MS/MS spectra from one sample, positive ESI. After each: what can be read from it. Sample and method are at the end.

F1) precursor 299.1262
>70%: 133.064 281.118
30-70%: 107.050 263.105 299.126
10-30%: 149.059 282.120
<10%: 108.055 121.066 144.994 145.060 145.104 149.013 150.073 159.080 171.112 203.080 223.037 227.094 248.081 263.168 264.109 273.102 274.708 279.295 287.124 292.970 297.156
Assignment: Composition C18H19O4+; not identified further. This scan alone may not settle the call. RT 279 s.

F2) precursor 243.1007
>70%: 123.044 [C7H7O2+] 133.064 [C9H9O+] 243.099 [C15H15O3+ (precursor)]
30-70%: 107.050
10-30%: 134.067 239.181
<10%: 82.064 97.065 [C6H9O+] 105.045 114.093 116.064 118.941 132.051 135.046 136.951 137.040 144.010 160.042 170.986 174.013 187.094 188.008 197.122 200.104 202.022 211.084 219.072 238.133
Assignment: Ion C15H15O3+, likely [M+H]+ of C15H14O3; structure open. This scan alone may not settle the call. RT 268 s.
Possible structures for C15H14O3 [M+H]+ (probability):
Equol, Oc1ccc(C2COc3cc(O)ccc3C2)cc1 (0.17)
2-(2-hydroxyphenyl)-3,4-dihydro-2H-chromen-7-ol, Oc1ccc2c(c1)OC(c1ccccc1O)CC2 (0.03)
none of these (0.80)

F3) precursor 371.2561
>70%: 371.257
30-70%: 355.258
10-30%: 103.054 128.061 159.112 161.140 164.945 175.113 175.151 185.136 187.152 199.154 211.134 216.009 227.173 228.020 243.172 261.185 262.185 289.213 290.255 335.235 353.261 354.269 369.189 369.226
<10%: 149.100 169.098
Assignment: Composition C24H35O3+; not identified further. This scan alone may not settle the call. Some main peaks are unassigned, so the spectrum may be mixed. RT 279 s.

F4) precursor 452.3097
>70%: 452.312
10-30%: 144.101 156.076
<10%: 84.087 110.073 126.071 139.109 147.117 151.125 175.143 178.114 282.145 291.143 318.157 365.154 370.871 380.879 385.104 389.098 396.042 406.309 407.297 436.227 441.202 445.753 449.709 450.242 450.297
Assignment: Tentative composition C24H42N3O5+. This scan alone may not settle the call. RT 268 s.

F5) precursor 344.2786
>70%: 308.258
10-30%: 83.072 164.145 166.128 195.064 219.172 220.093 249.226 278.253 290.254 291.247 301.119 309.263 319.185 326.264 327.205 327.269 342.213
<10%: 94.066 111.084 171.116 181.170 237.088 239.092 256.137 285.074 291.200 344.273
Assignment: Composition C19H38NO4+; not identified further. Some main peaks are unassigned, so the spectrum may be mixed. RT 255 s.

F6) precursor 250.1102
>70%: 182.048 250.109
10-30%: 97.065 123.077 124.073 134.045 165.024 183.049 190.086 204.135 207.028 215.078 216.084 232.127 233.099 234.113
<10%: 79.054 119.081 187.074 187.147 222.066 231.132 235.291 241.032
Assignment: Tentative composition C11H16N5S+. This scan alone may not settle the call. RT 276 s.

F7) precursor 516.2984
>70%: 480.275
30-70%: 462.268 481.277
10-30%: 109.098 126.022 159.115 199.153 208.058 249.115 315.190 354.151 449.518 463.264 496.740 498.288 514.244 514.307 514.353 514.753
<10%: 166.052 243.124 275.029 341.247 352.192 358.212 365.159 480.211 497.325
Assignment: Ion C26H46NO7S+, likely [M+H]+ of C26H45NO7S; structure open. RT 252 s.

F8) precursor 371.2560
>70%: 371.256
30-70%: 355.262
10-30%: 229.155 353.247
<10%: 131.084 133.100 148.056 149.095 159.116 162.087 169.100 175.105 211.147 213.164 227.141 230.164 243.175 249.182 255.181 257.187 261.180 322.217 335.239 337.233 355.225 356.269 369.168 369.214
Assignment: Composition C24H35O3+; not identified further. RT 277 s.

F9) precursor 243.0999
>70%: 123.043 [C7H7O2+] 243.100 [C15H15O3+ (precursor)]
30-70%: 133.065 [C9H9O+]
10-30%: 107.051
<10%: 95.085 [C7H11+] 108.053 112.031 121.061 128.987 130.066 145.103 165.005 176.068 179.052 183.114 185.015 190.127 200.966 211.067 221.101 222.029 230.105 239.096
Assignment: Ion C15H15O3+, likely [M+H]+ of C15H14O3; structure open. RT 272 s.
Possible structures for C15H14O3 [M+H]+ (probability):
Equol, Oc1ccc(C2COc3cc(O)ccc3C2)cc1 (0.25)
3-(3-hydroxyphenyl)-3,4-dihydro-2H-1-benzopyran-7-ol, Oc1cccc(C2COc3cc(O)ccc3C2)c1 (0.18)
2-[2-(3-hydroxyphenyl)prop-2-enyl]benzene-1,4-diol, C=C(Cc1cc(O)ccc1O)c1cccc(O)c1 (0.05)
none of these (0.52)

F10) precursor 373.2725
>70%: 355.261 [C24H35O2+]
30-70%: 356.261 373.271 [C24H37O3+ (precursor)]
10-30%: 213.163 [C16H21+] 371.155
<10%: 88.077 95.085 [C7H11+] 101.061 107.084 [C8H11+] 131.085 [C10H11+] 135.121 158.087 159.115 [C12H15+] 182.911 185.143 187.148 [C14H19+] 191.137 208.104 215.168 218.019 220.937 231.177 232.177 255.207 301.209 315.222 337.251 [C24H33O+] 371.182
Assignment: Ion C24H37O3+, likely [M+H]+ of C24H36O3; structure open. RT 275 s.

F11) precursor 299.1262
>70%: 133.063 [C9H9O+] 299.127 [C18H19O4+ (precursor)]
30-70%: 149.059 [C9H9O2+] 281.117 [C18H17O3+]
10-30%: 107.049 [C7H7O+] 121.099 133.039 134.069 141.070 145.063 [C10H9O+] 263.106 [C18H15O2+] 282.118
<10%: 81.071 87.048 105.068 108.053 113.060 147.077 207.108 209.050 213.138 253.120 [C17H17O2+] 262.156 264.115 284.737 288.153 290.059 297.143
Assignment: [M+H]+ of C18H18O4; best candidate, uncertain: Enterolactone, O=C1OCC(Cc2cccc(O)c2)C1Cc1cccc(O)c1. RT 278 s.
Possible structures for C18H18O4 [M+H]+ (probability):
Enterolactone, O=C1OCC(Cc2cccc(O)c2)C1Cc1cccc(O)c1 (0.57)
3,4-bis[(4-hydroxyphenyl)methyl]oxolan-2-one, O=C1OCC(Cc2ccc(O)cc2)C1Cc1ccc(O)cc1 (0.04)
none of these (0.39)

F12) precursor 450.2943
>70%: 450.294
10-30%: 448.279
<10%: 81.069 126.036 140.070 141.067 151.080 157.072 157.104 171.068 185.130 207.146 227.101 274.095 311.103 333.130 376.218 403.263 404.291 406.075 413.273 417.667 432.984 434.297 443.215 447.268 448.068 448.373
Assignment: Tentative composition C24H40N3O5+. This scan alone may not settle the call. RT 261 s.

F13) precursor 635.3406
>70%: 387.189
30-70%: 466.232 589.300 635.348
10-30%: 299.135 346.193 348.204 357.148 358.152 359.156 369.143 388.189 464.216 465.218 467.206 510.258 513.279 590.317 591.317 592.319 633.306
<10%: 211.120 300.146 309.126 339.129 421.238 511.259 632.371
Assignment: Losses from the precursor: CH3NO to 590.317, C2H6O to 589.300. Formula: undetermined. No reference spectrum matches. RT 272 s.

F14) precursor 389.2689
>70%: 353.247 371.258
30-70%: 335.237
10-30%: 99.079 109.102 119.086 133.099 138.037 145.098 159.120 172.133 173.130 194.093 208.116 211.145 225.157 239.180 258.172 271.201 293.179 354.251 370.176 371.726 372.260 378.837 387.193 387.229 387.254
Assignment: Composition C24H37O4+; not identified further. This scan alone may not settle the call. RT 261 s.

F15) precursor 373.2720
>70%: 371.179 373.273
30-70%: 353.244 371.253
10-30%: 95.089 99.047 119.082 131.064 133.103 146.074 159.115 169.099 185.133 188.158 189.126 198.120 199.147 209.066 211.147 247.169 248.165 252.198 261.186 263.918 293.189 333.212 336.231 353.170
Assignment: Tentative composition C24H37O3+. Some main peaks are unassigned, so the spectrum may be mixed. RT 265 s.

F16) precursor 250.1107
>70%: 182.049 [C6H8N5S+] 250.110 [C11H16N5S+ (precursor)]
10-30%: 134.045 [C5H4N5+] 184.045 194.046 199.098 233.166 237.062
<10%: 81.033 105.070 111.050 155.085 161.076 165.016 166.027 180.114 199.059 204.137 207.122 215.070 219.065 229.164 232.130 238.107 241.042
Assignment: [M+H]+ of C11H15N5S; best candidate, uncertain: N-(3-methylbut-2-enyl)-2-methylsulfanyl-7H-purin-6-amine, CSc1nc(NCC=C(C)C)c2[nH]cnc2n1. This scan alone may not settle the call. RT 277 s.
Possible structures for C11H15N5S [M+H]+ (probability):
N-(3-methylbut-2-enyl)-2-methylsulfanyl-7H-purin-6-amine, CSc1nc(NCC=C(C)C)c2[nH]cnc2n1 (0.54)
none of these (0.46)

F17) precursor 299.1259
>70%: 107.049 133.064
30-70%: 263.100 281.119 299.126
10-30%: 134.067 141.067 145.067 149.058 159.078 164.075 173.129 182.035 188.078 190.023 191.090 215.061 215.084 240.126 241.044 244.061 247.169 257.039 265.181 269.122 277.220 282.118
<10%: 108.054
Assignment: [M+H]+ of C18H18O4; probably Enterolactone, O=C1OCC(Cc2cccc(O)c2)C1Cc1cccc(O)c1 or a near isomer. RT 277 s.

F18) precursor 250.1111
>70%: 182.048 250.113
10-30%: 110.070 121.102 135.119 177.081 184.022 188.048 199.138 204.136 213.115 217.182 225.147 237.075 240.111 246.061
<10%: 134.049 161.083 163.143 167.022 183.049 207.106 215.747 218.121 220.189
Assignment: Losses from the precursor: C5H8 to 182.048. Small ions: 121.102 C9H13+, 110.070 C5H8N3+. Possible markers: 110.070 (histidine immonium). Formula: undetermined. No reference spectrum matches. RT 279 s.

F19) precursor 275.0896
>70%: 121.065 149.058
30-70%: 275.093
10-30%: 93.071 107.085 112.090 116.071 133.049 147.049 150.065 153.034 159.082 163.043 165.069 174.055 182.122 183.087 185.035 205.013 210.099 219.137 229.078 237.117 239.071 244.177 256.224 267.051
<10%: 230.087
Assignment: Tentative composition C15H15O5+. RT 253 s.

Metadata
Organism: Mus musculus
Acquired on: maXis
Preparation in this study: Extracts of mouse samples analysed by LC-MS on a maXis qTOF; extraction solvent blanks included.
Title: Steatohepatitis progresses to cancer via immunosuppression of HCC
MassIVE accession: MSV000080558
